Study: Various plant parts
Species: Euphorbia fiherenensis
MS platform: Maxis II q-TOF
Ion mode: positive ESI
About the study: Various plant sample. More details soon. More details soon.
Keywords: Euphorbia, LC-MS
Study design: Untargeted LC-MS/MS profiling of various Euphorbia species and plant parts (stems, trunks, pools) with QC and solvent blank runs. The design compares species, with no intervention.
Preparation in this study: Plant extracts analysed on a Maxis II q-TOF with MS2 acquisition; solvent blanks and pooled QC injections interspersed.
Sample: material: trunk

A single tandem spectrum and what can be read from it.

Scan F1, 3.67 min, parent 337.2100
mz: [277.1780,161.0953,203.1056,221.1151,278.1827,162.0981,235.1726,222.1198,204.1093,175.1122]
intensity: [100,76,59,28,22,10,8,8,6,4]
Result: Tentative formulas, best first: C18H29N2O4+, score 0.11.
